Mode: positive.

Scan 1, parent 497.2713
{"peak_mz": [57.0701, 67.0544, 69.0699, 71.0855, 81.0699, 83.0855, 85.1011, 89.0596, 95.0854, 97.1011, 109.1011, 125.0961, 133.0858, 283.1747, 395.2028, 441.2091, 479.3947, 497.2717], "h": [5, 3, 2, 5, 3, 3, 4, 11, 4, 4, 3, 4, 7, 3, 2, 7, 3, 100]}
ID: C24H42NaO9+; most likely C24H42O9 as [M+Na]+. No structure assigned. This scan alone may not settle the call. (p = 0.86). Observed at 460 s.
Annotated peaks: 57.0701 = C4H9+ | 67.0544 = C5H7+ | 69.0699 = C5H9+ | 71.0855 = C5H11+ | 81.0699 = C6H9+ | 83.0855 = C6H11+ | 85.1011 = C6H13+ | 89.0596 = C4H9O2+ | 95.0854 = C7H11+ | 97.1011 = C7H13+ | 109.1011 = C8H13+ | 133.0858 = C6H13O3+ | 283.1747 = C12H27O7+ | 395.2028 = C19H32NaO7+ | 441.2091 = C20H34NaO9+ (C4H8 lost) | 497.2717 = C24H42NaO9+ (precursor)

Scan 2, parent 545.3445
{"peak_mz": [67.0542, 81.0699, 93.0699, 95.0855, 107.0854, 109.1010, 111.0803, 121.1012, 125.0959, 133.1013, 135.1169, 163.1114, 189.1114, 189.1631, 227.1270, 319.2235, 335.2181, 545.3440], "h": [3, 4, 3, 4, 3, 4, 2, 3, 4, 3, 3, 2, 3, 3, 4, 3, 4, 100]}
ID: C30H50NaO7+; most likely C30H50O7 as [M+Na]+. No structure assigned. (p = 0.77). Observed at 461 s.
Annotated peaks: 67.0542 = C5H7+ | 81.0699 = C6H9+ | 93.0699 = C7H9+ | 95.0855 = C7H11+ | 107.0854 = C8H11+ | 109.1010 = C8H13+ | 111.0803 = C7H11O+ | 133.1013 = C10H13+ | 135.1169 = C10H15+ | 163.1114 = C11H15O+ | 189.1114 = C9H17O4+ | 189.1631 = C14H21+ | 227.1270 = C12H19O4+ | 319.2235 = C18H32NaO3+ | 335.2181 = C18H32NaO4+ | 545.3440 = C30H50NaO7+ (precursor)

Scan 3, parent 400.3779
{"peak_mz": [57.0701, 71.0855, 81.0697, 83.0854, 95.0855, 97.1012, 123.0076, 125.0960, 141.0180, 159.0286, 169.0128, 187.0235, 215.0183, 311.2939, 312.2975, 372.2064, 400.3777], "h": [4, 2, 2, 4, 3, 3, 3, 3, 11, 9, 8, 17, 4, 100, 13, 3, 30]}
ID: C24H50NO3+; most likely C24H50NO3 as [M]+. No structure assigned. (p = 0.80). Observed at 460 s.
Annotated peaks: 311.2939 = C20H39O2+ (C4H11NO lost) | 400.3777 = C24H50NO3+ (precursor)
Possible structures for C24H50NO3 [M]+ (probability): 2-hydroxyethyl-dimethyl-(2-octadecanoyloxyethyl)azanium, CCCCCCCCCCCCCCCCCC(=O)OCC[N+](C)(C)CCO 0.44 | something else 0.56

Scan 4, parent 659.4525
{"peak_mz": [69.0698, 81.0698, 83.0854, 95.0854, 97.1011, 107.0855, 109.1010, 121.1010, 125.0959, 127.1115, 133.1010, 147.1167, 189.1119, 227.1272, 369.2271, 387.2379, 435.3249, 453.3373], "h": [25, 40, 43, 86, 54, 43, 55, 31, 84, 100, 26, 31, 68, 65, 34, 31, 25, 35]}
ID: Small ions: 147.1167 C11H15+, 133.1010 C10H13+, 127.1115 C8H15O+, 109.1010 C8H13+, 107.0855 C8H11+, 97.1011 C7H13+, 95.0854 C7H11+, 83.0854 C6H11+, 81.0698 C6H9+, 69.0698 C5H9+. Tentative formulas, best first: C39H63O8+ (92% of fragment height). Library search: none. Observed at 464 s.

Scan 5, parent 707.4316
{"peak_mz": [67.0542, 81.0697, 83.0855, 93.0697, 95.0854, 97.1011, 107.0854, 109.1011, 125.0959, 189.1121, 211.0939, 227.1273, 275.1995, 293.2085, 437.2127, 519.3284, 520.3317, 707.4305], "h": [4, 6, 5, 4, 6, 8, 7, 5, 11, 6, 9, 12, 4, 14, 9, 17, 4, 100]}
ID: Tentative composition C37H64NaO11+. Observed at 463 s.
Annotated peaks: 67.0542 = C5H7+ | 81.0697 = C6H9+ | 83.0855 = C6H11+ | 93.0697 = C7H9+ | 95.0854 = C7H11+ | 97.1011 = C7H13+ | 107.0854 = C8H11+ | 109.1011 = C8H13+ | 189.1121 = C9H17O4+ | 211.0939 = C9H16NaO4+ | 227.1273 = C12H19O4+ | 275.1995 = C18H27O2+ | 293.2085 = C16H30NaO3+ | 437.2127 = C21H34NaO8+ | 519.3284 = C28H48NaO7+ | 707.4305 = C37H64NaO11+ (precursor)

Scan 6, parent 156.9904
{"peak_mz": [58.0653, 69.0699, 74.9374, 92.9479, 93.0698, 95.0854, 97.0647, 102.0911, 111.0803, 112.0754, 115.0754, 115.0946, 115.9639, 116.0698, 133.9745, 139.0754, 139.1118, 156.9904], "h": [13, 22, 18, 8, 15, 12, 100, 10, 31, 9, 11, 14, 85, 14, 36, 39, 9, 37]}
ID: Reads as inorganic or metal-containing ion. This scan alone may not settle the call. (p = 0.78). Observed at 458 s.

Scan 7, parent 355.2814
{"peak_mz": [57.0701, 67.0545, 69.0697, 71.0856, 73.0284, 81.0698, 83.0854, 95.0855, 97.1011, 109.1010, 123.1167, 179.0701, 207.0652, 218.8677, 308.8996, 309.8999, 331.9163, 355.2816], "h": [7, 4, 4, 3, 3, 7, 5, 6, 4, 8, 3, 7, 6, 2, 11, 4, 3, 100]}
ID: Tentative composition C19H40NaO4+. (p = 0.81). Observed at 460 s.
Annotated peaks: 57.0701 = C4H9+ | 67.0545 = C5H7+ | 69.0697 = C5H9+ | 71.0856 = C5H11+ | 73.0284 = C3H5O2+ | 81.0698 = C6H9+ | 83.0854 = C6H11+ | 95.0855 = C7H11+ | 97.1011 = C7H13+ | 109.1010 = C8H13+ | 123.1167 = C9H15+ | 355.2816 = C19H40NaO4+ (precursor)

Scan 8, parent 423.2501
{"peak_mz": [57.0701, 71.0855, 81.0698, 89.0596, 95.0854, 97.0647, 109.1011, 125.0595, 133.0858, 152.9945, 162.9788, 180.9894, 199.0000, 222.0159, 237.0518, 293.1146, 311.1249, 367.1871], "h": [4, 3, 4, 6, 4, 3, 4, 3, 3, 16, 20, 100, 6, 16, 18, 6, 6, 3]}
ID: Tentative composition C20H40O7P+. (p = 0.60). Observed at 457 s.
Annotated peaks: 57.0701 = C4H9+ | 89.0596 = C4H9O2+ | 152.9945 = C3H6O5P+ | 162.9788 = C4H4O5P+ | 180.9894 = C4H6O6P+ | 199.0000 = C4H8O7P+ | 237.0518 = C8H14O6P+ | 293.1146 = C12H22O6P+ | 311.1249 = C12H24O7P+
Possible structures for C20H39O7P [M+H]+ (probability): (1,4-dioctoxy-1,4-dioxobutan-2-yl)phosphonic acid, CCCCCCCCOC(=O)CC(C(=O)OCCCCCCCC)P(=O)(O)O 0.13 | dibutyl 2-dibutoxyphosphorylbutanedioate, CCCCOC(=O)CC(C(=O)OCCCC)P(=O)(OCCCC)OCCCC 0.09 | something else 0.78

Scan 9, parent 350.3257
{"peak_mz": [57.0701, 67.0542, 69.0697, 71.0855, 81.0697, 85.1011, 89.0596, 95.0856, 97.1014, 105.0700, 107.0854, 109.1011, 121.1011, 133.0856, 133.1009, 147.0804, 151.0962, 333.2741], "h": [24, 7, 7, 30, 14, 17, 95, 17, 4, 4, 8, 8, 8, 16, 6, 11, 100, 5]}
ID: [M+NH4]+ of C19H40O4; a weak lead is 2-[2-(2-tridecoxyethoxy)ethoxy]ethanol, CCCCCCCCCCCCCOCCOCCOCCO or something close to it. (p = 0.54). Observed at 459 s.
Annotated peaks: 57.0701 = C4H9+ | 67.0542 = C5H7+ | 69.0697 = C5H9+ | 71.0855 = C5H11+ | 81.0697 = C6H9+ | 85.1011 = C6H13+ | 95.0856 = C7H11+ | 107.0854 = C8H11+ | 109.1011 = C8H13+ | 133.1009 = C10H13+ | 151.0962 = C6H15O4+
Possible structures for C19H40O4 [M+NH4]+ (probability): 2-[2-(2-tridecoxyethoxy)ethoxy]ethanol, CCCCCCCCCCCCCOCCOCCOCCO 0.54 | 2-[2-[2-(11-methyldodecoxy)ethoxy]ethoxy]ethanol, CC(C)CCCCCCCCCCOCCOCCOCCO 0.07 | something else 0.39

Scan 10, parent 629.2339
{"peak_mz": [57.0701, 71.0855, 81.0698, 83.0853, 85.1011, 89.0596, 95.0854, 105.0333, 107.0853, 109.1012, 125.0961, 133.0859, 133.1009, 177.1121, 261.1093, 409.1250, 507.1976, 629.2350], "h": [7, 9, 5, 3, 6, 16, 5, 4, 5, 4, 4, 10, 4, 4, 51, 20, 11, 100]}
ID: C34H38NaO10+; most likely C34H38O10 as [M+Na]+. No structure assigned. This scan alone may not settle the call. (p = 0.75). Observed at 459 s.
Annotated peaks: 57.0701 = C4H9+ | 71.0855 = C5H11+ | 81.0698 = C6H9+ | 83.0853 = C6H11+ | 85.1011 = C6H13+ | 95.0854 = C7H11+ | 105.0333 = C7H5O+ | 107.0853 = C8H11+ | 109.1012 = C8H13+ | 133.1009 = C10H13+ | 261.1093 = C13H18NaO4+ | 409.1250 = C21H22NaO7+ | 507.1976 = C27H32NaO8+ | 629.2350 = C34H38NaO10+ (precursor)

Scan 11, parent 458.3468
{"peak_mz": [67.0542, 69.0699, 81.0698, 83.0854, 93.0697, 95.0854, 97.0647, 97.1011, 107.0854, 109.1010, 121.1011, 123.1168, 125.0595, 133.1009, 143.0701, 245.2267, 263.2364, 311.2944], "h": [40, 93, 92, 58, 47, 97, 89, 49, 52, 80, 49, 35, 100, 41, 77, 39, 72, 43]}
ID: C25H48NO6+; most likely C25H44O6 as [M+NH4]+. No structure assigned. (p = 0.80). Observed at 459 s.
Annotated peaks: 67.0542 = C5H7+ | 69.0699 = C5H9+ | 81.0698 = C6H9+ | 83.0854 = C6H11+ | 93.0697 = C7H9+ | 95.0854 = C7H11+ | 97.0647 = C6H9O+ | 97.1011 = C7H13+ | 107.0854 = C8H11+ | 109.1010 = C8H13+ | 123.1168 = C9H15+ | 125.0595 = C7H9O2+ | 133.1009 = C10H13+ | 143.0701 = C7H11O3+ | 245.2267 = C18H29+ | 263.2364 = C18H31O+ | 311.2944 = C20H39O2+

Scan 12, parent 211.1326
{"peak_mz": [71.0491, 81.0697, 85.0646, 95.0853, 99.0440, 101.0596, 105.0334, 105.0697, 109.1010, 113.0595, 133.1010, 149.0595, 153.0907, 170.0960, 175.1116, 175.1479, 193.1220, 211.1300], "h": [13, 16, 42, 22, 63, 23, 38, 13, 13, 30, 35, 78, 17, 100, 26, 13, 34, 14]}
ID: C12H19O3+; most likely C12H18O3 as [M+H]+. No structure assigned. (p = 0.94). Observed at 463 s.
Annotated peaks: 71.0491 = C4H7O+ | 81.0697 = C6H9+ | 85.0646 = C5H9O+ | 95.0853 = C7H11+ | 99.0440 = C5H7O2+ | 101.0596 = C5H9O2+ | 105.0334 = C7H5O+ | 105.0697 = C8H9+ | 109.1010 = C8H13+ | 113.0595 = C6H9O2+ (C6H10O lost) | 133.1010 = C10H13+ (C2H6O3 lost) | 149.0595 = C9H9O2+ (C3H10O lost) | 153.0907 = C9H13O2+ (C3H6O lost) | 175.1116 = C12H15O+ (2 H2O lost) | 193.1220 = C12H17O2+ (H2O lost) | 211.1300 = C12H19O3+ (precursor)

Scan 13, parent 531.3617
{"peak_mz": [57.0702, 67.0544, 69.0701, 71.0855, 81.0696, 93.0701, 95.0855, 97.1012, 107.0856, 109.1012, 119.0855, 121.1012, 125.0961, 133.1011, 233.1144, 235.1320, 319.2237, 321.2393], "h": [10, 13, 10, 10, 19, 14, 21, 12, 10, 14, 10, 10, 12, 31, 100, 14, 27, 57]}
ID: Small ions: 133.1011 C10H13+, 119.0855 C9H11+, 109.1012 C8H13+, 107.0856 C8H11+, 97.1012 C7H13+, 95.0855 C7H11+, 93.0701 C7H9+, 81.0696 C6H9+, 71.0855 C5H11+, 69.0701 C5H9+, 67.0544 C5H7+, 57.0702 C4H9+. No confident formula. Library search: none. Observed at 464 s.

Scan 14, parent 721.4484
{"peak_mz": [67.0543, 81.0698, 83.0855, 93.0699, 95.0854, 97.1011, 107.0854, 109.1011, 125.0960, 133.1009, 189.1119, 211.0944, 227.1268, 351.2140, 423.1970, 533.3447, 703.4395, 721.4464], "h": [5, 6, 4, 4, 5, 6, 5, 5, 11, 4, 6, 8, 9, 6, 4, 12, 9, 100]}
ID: Tentative composition C38H66NaO11+. Another ion of the same compound would help confirm this. (p = 0.71). Observed at 461 s.
Annotated peaks: 67.0543 = C5H7+ | 81.0698 = C6H9+ | 83.0855 = C6H11+ | 93.0699 = C7H9+ | 95.0854 = C7H11+ | 97.1011 = C7H13+ | 107.0854 = C8H11+ | 109.1011 = C8H13+ | 133.1009 = C10H13+ | 189.1119 = C9H17O4+ | 211.0944 = C9H16NaO4+ | 227.1268 = C12H19O4+ | 351.2140 = C18H32NaO5+ | 423.1970 = C20H32NaO8+ | 703.4395 = C38H64NaO10+ (H2O lost) | 721.4464 = C38H66NaO11+ (precursor)

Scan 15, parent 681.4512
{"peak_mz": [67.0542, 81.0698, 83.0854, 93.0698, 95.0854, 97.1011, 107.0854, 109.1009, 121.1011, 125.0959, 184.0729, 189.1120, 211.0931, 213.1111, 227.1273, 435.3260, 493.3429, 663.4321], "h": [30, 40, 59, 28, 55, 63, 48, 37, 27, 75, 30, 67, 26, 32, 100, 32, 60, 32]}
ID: Small ions: 109.1009 C8H13+, 107.0854 C8H11+, 97.1011 C7H13+, 95.0854 C7H11+, 93.0698 C7H9+, 83.0854 C6H11+, 81.0698 C6H9+, 67.0542 C5H7+. Tentative formulas, best first: C45H61O5+ (86% of fragment height). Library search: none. Observed at 457 s.

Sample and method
Source given for the study: built environment
Instrument: Q Exactive
Study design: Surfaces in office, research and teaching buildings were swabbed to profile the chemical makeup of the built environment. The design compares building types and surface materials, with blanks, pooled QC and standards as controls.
This injection: method: C18 positive ESI Q Exactive Plus; extract: 50% ethanol
Dataset: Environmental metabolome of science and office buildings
